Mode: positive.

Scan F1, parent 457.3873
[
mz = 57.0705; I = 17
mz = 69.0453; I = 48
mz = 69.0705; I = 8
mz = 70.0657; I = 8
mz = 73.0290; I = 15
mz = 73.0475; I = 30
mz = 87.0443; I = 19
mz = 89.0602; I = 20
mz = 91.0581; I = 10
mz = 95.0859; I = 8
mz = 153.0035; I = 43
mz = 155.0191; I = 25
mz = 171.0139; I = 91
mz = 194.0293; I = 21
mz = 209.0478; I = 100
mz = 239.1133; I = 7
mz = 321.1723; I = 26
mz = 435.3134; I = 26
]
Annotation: Low-mass fragments fit 95.0859 C7H11+, 89.0602 C4H9O2+, 87.0443 C4H7O2+, 73.0290 C3H5O2+, 70.0657 C4H8N+, 69.0705 C5H9+, 69.0453 C3H5N2+, 57.0705 C4H9+. Commonly read as 89.0602 (polyethylene glycol unit), though other structures fit. No confident formula. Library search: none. Elutes at 267 s.

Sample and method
Instrument: Q Exactive
Run type: blank
Method: C8 column, positive mode, Q Exactive
Project: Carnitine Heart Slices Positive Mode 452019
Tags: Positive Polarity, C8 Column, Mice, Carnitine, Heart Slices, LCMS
